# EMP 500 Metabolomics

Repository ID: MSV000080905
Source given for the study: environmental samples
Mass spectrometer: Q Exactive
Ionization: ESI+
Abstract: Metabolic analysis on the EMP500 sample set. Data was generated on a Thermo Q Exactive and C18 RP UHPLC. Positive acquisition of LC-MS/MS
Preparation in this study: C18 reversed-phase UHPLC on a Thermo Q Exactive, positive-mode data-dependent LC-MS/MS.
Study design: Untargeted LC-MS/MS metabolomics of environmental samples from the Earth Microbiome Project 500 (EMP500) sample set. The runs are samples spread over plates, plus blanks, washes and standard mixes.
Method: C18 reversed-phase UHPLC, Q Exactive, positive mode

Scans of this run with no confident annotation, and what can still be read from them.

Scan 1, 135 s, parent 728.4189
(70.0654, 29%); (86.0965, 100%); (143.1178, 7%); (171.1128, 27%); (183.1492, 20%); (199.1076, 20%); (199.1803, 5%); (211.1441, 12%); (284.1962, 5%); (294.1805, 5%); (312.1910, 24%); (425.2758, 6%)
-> Fragments with one fitting formula: 86.0965 C5H12N+, 70.0654 C4H8N+. Possible markers: 86.0965 (leucine or isoleucine immonium), 70.0654 (proline immonium).

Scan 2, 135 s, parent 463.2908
(70.0654, 39%) [C4H8N+]; (72.0810, 60%) [C4H10N+]; (84.0808, 6%) [C5H10N+]; (86.0965, 100%) [C5H12N+]; (110.0713, 5%) [C5H8N3+]; (116.0706, 8%) [C5H10NO2+]; (120.0808, 82%) [C8H10N+]; (159.0918, 5%) [C10H11N2+]; (166.0861, 8%) [C9H12NO2+]; (171.1490, 19%) [C9H19N2O+]; (173.1285, 6%) [C8H17N2O2+]; (199.1440, 16%) [C10H19N2O2+]; (199.1805, 37%) [C11H23N2O+]; (227.1751, 18%) [C12H23N2O2+]; (229.1546, 9%) [C11H21N2O3+]; (233.1644, 8%) [C14H21N2O+]; (237.1230, 37%) [C12H17N2O3+]; (251.1364, 9%); (261.1597, 5%) [C15H21N2O2+]; (265.1543, 11%) [C14H21N2O3+]; (350.2053, 33%) [C16H29N3NaO4+]; (463.2896, 62%) [C22H40N4NaO5+ precursor]
-> Tentative composition C22H40N4NaO5+.

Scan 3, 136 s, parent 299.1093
(69.0338, 5%) [C4H5O+]; (83.0493, 2%) [C5H7O+]; (107.0854, 3%) [C8H11+]; (127.0365, 4%) [C4H8NaO3+]; (129.0544, 3%) [C6H9O3+]; (135.0804, 7%) [C9H11O+]; (147.0654, 2%) [C6H11O4+ from *CC(=O)OC(C)CC(=O)O]; (195.0628, 24%) [C8H12NaO4+]; (213.0733, 38%) [C8H14NaO5+]; (299.1095, 100%) [C12H20NaO7+ precursor]
-> Likely 3R-[3R-(3R-Hydroxybutyryloxy)-butyryloxy)buteric acid, CC(O)CC(=O)OC(C)CC(=O)OC(C)CC(=O)O (C12H20O7, [M+Na]+).
Candidates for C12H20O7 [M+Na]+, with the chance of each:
- 3R-[3R-(3R-Hydroxybutyryloxy)-butyryloxy)buteric acid, CC(O)CC(=O)OC(C)CC(=O)OC(C)CC(=O)O, p=71%
- not listed, p=29%

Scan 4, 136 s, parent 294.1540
(69.0338, 100%) [C4H5O+]; (87.0441, 93%) [C4H7O2+]; (105.0547, 36%) [C4H9O3+]; (155.0703, 31%) [C8H11O3+]; (170.0965, 6%); (173.0809, 32%) [C8H13O4+]; (191.0914, 23%) [C8H15O5+]; (259.1171, 5%) [C12H19O6+]
-> Likely 3R-[3R-(3R-Hydroxybutyryloxy)-butyryloxy)buteric acid, CC(O)CC(=O)OC(C)CC(=O)OC(C)CC(=O)O (C12H20O7, [M+NH4]+).
Candidates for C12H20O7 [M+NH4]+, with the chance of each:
- 3R-[3R-(3R-Hydroxybutyryloxy)-butyryloxy)buteric acid, CC(O)CC(=O)OC(C)CC(=O)OC(C)CC(=O)O, p=71%
- 2-[3-(4-hydroxybutanoyloxy)butanoyloxy]butanoic acid, CCC(OC(=O)CC(C)OC(=O)CCCO)C(=O)O, p=4%
- not listed, p=25%

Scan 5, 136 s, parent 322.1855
(60.0448, 37%); (70.0654, 17%); (72.0811, 9%); (84.0809, 31%); (86.0965, 34%); (87.0554, 13%); (120.0808, 57%); (121.0844, 7%); (129.1022, 100%); (130.1059, 9%); (144.0809, 8%); (162.0915, 12%) [C10H12NO+]; (207.1129, 57%); (208.1163, 9%); (242.1864, 9%); (294.1810, 7%)
-> The ion is C14H28NO7+. A better scan would help confirm this.

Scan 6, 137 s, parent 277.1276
(69.0338, 100%) [C4H5O+]; (70.0652, 5%); (84.0809, 5%); (86.0965, 9%); (87.0441, 99%) [C4H7O2+]; (105.0546, 28%) [C4H9O3+]; (120.0805, 7%); (155.0701, 11%) [C8H11O3+]; (173.0809, 8%) [C8H13O4+]; (260.0818, 4%)
-> Likely 3R-[3R-(3R-Hydroxybutyryloxy)-butyryloxy)buteric acid, CC(O)CC(=O)OC(C)CC(=O)OC(C)CC(=O)O (C12H20O7, [M+H]+).
Candidates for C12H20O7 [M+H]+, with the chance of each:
- 3R-[3R-(3R-Hydroxybutyryloxy)-butyryloxy)buteric acid, CC(O)CC(=O)OC(C)CC(=O)OC(C)CC(=O)O, p=75%
- not listed, p=25%

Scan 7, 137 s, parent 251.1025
(60.0448, 16%) [C2H6NO+]; (88.0394, 7%) [C3H6NO2+]; (94.0651, 38%) [C6H8N+]; (102.0550, 100%) [C4H8NO2+]; (113.0233, 24%) [C5H5O3+]; (130.0499, 43%) [C5H8NO3+]; (136.0758, 13%) [C8H10NO+]; (146.0601, 37%) [C9H8NO+]; (158.0449, 12%) [C6H8NO4+]; (164.0706, 6%) [C9H10NO2+]; (174.0550, 32%) [C10H8NO2+]; (206.0812, 15%) [C11H12NO3+]; (223.1076, 4%) [C11H15N2O3+]
-> [M+H]+ of C12H14N2O4; a weak lead is methyl 4-(2-aminophenyl)-2-formamido-4-oxobutanoate, COC(=O)C(CC(=O)c1ccccc1N)NC=O or something close to it. Class: Carboxylic acids and derivatives.
Candidates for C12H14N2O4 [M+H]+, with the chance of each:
- methyl 4-(2-aminophenyl)-2-formamido-4-oxobutanoate, COC(=O)C(CC(=O)c1ccccc1N)NC=O, p=34%
- not listed, p=66%

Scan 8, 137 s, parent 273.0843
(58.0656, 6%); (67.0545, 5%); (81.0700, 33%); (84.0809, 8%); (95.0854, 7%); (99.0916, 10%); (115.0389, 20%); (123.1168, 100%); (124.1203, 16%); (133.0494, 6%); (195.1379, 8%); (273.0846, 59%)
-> The ion is C12H14N2NaO4+. This ion alone may not settle the call.

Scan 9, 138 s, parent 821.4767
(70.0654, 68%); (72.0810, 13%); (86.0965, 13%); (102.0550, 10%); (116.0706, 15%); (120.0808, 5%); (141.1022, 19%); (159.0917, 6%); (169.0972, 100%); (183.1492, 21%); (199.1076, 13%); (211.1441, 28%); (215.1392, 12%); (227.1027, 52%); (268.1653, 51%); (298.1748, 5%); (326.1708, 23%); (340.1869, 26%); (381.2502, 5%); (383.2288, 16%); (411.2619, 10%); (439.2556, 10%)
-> Fragments with one fitting formula: 159.0917 C10H11N2+, 116.0706 C5H10NO2+, 102.0550 C4H8NO2+, 86.0965 C5H12N+, 72.0810 C4H10N+, 70.0654 C4H8N+. Possible markers: 70.0654 (proline immonium).

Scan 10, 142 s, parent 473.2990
(70.0654, 16%) [C4H8N+]; (86.0965, 100%) [C5H12N+]; (120.0808, 5%) [C8H10N+]; (183.1130, 4%) [C9H15N2O2+]; (201.1233, 42%) [C9H17N2O3+]; (229.1184, 27%) [C10H17N2O4+]; (245.1859, 19%) [C12H25N2O3+]; (342.2028, 4%) [C16H28N3O5+]
-> Tentative composition C22H41N4O7+. A better scan would help confirm this.

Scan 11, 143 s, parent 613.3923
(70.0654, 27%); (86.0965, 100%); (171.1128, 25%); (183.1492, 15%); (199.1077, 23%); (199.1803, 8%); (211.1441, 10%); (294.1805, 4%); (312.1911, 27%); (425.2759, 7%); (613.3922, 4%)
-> Fragments with one fitting formula: 86.0965 C5H12N+, 70.0654 C4H8N+. Possible markers: 86.0965 (leucine or isoleucine immonium), 70.0654 (proline immonium).

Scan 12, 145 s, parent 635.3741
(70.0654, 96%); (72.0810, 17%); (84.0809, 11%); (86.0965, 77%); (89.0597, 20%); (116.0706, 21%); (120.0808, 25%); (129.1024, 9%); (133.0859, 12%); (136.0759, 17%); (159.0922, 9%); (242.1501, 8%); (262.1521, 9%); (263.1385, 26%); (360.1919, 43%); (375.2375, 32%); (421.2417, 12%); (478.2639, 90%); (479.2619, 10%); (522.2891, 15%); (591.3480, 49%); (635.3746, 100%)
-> Fragments with one fitting formula: 159.0922 C10H11N2+, 136.0759 C8H10NO+, 129.1024 C6H13N2O+, 120.0808 C8H10N+, 116.0706 C5H10NO2+, 89.0597 C4H9O2+, 86.0965 C5H12N+, 84.0809 C5H10N+, 72.0810 C4H10N+, 70.0654 C4H8N+. Possible markers: 136.0759 (tyrosine immonium), 120.0808 (phenylalanine immonium), 89.0597 (polyethylene glycol unit). Ranked ion formulas (unconfirmed): C30H55N2O12+, score 0.17.

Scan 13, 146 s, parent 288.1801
(56.0499, 9%) [C3H6N+]; (58.0656, 22%) [C3H8N+]; (67.0546, 8%) [C5H7+]; (69.0701, 7%) [C5H9+]; (70.0654, 25%) [C4H8N+]; (72.0810, 64%) [C4H10N+]; (74.0603, 53%) [C3H8NO+]; (81.0700, 33%) [C6H9+]; (86.0965, 57%) [C5H12N+]; (100.0758, 100%) [C5H10NO+]; (109.1013, 6%) [C8H13+]; (120.0806, 13%) [C8H10N+]; (123.1167, 72%) [C9H15+]; (128.1071, 12%) [C7H14NO+]; (140.1435, 11%) [C9H18N+]; (156.1382, 39%) [C9H18NO+]; (184.1705, 55%) [C11H22NO+]; (185.1721, 21%); (197.1169, 9%) [C11H17O3+]; (269.1646, 9%); (270.1127, 8%); (273.0649, 6%)
-> Tentatively COC(=O)CCC(=O)OC1CC(C)(C)N(O)C(C)(C)C1 (C14H25NO5, [M+H]+).
Candidates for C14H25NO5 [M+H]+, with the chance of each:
- COC(=O)CCC(=O)OC1CC(C)(C)N(O)C(C)(C)C1, p=69%
- not listed, p=31%

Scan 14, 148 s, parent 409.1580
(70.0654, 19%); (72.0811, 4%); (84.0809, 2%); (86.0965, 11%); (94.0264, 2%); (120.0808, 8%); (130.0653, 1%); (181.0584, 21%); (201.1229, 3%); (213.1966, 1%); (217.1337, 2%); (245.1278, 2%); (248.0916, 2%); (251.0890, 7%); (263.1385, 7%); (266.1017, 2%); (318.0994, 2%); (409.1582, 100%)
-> Fragments with one fitting formula: 130.0653 C9H8N+, 120.0808 C8H10N+, 86.0965 C5H12N+, 84.0809 C5H10N+, 72.0811 C4H10N+, 70.0654 C4H8N+. Possible markers: 120.0808 (phenylalanine immonium), 86.0965 (leucine or isoleucine immonium), 70.0654 (proline immonium).

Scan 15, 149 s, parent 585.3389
(70.0654, 100%) [C4H8N+]; (72.0811, 26%) [C4H10N+]; (84.0444, 7%) [C4H6NO+]; (84.0809, 14%) [C5H10N+]; (86.0965, 85%) [C5H12N+]; (89.0600, 5%); (110.0714, 18%) [C5H8N3+]; (120.0808, 23%) [C8H10N+]; (127.0865, 6%) [C6H11N2O+]; (129.1022, 10%) [C6H13N2O+]; (136.0759, 9%) [C8H10NO+]; (155.0817, 15%) [C7H11N2O2+]; (159.0919, 13%) [C10H11N2+]; (183.1488, 11%) [C10H19N2O+]; (188.0706, 9%) [C11H10NO2+]; (199.1799, 12%) [C11H23N2O+]; (205.0972, 8%) [C11H13N2O2+]; (215.1396, 6%) [C10H19N2O3+]; (229.1547, 23%) [C11H21N2O3+]; (243.1343, 8%); (262.1183, 8%) [C13H16N3O3+]; (359.1715, 35%) [C18H23N4O4+]
-> Ion C30H45N6O6+, likely [M+H]+ of C30H44N6O6; structure open. Class: Polypeptides.

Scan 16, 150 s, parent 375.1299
(70.0654, 3%) [C4H8N+]; (86.0965, 5%) [C5H12N+]; (183.0915, 6%) [C12H11N2+]; (229.0972, 14%) [C13H13N2O2+]; (239.0815, 25%) [C14H11N2O2+]; (256.1079, 64%) [C14H14N3O2+]; (257.0892, 8%); (257.1126, 3%); (268.1080, 5%) [C15H14N3O2+]; (287.1022, 3%) [C15H15N2O4+]; (296.1028, 3%) [C16H14N3O3+]; (299.1137, 7%) [C15H15N4O3+]; (332.1236, 31%) [C16H18N3O5+]; (333.1266, 3%); (375.1300, 100%) [C17H19N4O6+ precursor]
-> Tentative composition C17H19N4O6+.

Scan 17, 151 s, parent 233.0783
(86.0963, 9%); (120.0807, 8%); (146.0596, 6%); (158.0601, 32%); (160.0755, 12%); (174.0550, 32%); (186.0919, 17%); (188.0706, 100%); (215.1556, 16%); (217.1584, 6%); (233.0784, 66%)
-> The ion is C11H14NaO4+. This ion alone may not settle the call. Some main peaks are unassigned, so the spectrum may be mixed.

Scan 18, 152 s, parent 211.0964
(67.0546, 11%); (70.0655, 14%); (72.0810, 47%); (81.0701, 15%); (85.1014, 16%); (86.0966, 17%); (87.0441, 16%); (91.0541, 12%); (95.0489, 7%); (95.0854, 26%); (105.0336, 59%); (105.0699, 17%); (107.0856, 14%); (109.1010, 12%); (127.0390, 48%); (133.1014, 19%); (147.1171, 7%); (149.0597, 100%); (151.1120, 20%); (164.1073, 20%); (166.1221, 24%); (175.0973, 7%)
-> Fragments with one fitting formula: 151.1120 C10H15O+, 133.1014 C10H13+, 109.1010 C8H13+, 107.0856 C8H11+, 105.0699 C8H9+, 95.0854 C7H11+, 91.0541 C7H7+, 87.0441 C4H7O2+, 85.1014 C6H13+, 81.0701 C6H9+, 72.0810 C4H10N+, 70.0655 C4H8N+, 67.0546 C5H7+.

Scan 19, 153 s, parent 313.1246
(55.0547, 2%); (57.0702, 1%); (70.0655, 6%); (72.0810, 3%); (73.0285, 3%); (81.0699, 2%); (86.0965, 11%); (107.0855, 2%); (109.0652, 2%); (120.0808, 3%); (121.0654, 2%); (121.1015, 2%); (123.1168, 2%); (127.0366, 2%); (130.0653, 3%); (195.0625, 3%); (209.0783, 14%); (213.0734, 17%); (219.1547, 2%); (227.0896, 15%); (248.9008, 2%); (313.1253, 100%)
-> Fragments with one fitting formula: 123.1168 C9H15+, 121.1015 C9H13+, 121.0654 C8H9O+, 109.0652 C7H9O+, 107.0855 C8H11+, 86.0965 C5H12N+, 81.0699 C6H9+, 73.0285 C3H5O2+, 72.0810 C4H10N+, 70.0655 C4H8N+, 57.0702 C4H9+, 55.0547 C4H7+. Possible markers: 86.0965 (leucine or isoleucine immonium), 70.0655 (proline immonium).

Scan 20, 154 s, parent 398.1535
(59.0498, 21%) [C3H7O+]; (70.0653, 35%) [C4H8N+]; (72.0813, 18%) [C4H10N+]; (73.0288, 8%) [C3H5O2+]; (84.0811, 7%) [C5H10N+]; (86.0965, 74%) [C5H12N+]; (87.0444, 7%) [C4H7O2+]; (89.0601, 19%); (110.0713, 12%) [C5H8N3+]; (117.0547, 38%) [C5H9O3+]; (120.0812, 21%) [C8H10N+]; (130.0498, 5%) [C5H8NO3+]; (130.0657, 7%) [C9H8N+]; (133.0867, 15%); (159.0918, 7%) [C10H11N2+]; (187.1235, 4%) [C12H15N2+]; (221.1084, 23%); (253.0794, 100%) [C15H13N2S+]; (253.1040, 6%) [C17H17S+]; (279.0959, 18%) [C17H15N2S+]; (321.4000, 5%); (398.1549, 54%) [C21H24N3O3S+ precursor]
-> [M+H]+ of C21H23N3O3S; a weak lead is O=C(O)COCCN1CCN(C2=Nc3ccccc3Sc3ccccc32)CC1 or something close to it. Class: Benzothiazepines.
Candidates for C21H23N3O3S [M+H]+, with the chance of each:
- O=C(O)COCCN1CCN(C2=Nc3ccccc3Sc3ccccc32)CC1, p=39%
- not listed, p=61%

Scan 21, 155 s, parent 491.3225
(70.0654, 12%) [C4H8N+]; (72.0810, 17%) [C4H10N+]; (86.0965, 100%) [C5H12N+]; (120.0808, 17%) [C8H10N+]; (166.0863, 7%) [C9H12NO2+]; (185.1649, 37%) [C10H21N2O+]; (213.1599, 36%) [C11H21N2O2+]; (219.1500, 5%) [C13H19N2O+]; (247.1447, 4%) [C14H19N2O2+]; (279.1699, 26%) [C15H23N2O3+]
-> [M+H]+ of C26H42N4O5; a weak lead is CC(C)CC(N)C(=O)NC(CC(C)C)C(=O)NC(C(=O)NC(Cc1ccccc1)C(=O)O)C(C)C or something close to it. Class: Polypeptides.

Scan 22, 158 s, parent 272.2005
(58.0655, 2%) [C3H8N+]; (84.0807, 1%) [C5H10N+]; (91.0542, 1%) [C7H7+]; (121.0650, 1%) [C8H9O+]; (144.1017, 1%); (147.0806, 3%) [C10H11O+]; (159.0804, 1%) [C11H11O+]; (213.1271, 4%) [C15H17O+]; (215.1433, 11%) [C15H19O+]; (216.1467, 1%); (238.0545, 1%); (254.2484, 1%); (272.2005, 100%) [C18H26NO+ precursor]
-> Tentatively Dextromethorphan, COc1ccc2c(c1)C13CCCCC1C(C2)N(C)CC3 (C18H25NO, [M+H]+). Class: Morphinans.
Candidates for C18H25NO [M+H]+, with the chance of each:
- Dextromethorphan, COc1ccc2c(c1)C13CCCCC1C(C2)N(C)CC3, p=60%
- CC1CCC23CCN(C)C(Cc4ccc(O)cc42)C3C1, p=6%
- Cc1cc(O)cc2c1CC1C3CCCCC23CCN1C, p=5%
- COc1ccc2c(c1)CC1N(C)CCC13CCCCC23, p=4%
- CN1CCC23CCCCC2(C)C1Cc1ccc(O)cc13, p=3%
- not listed, p=22%
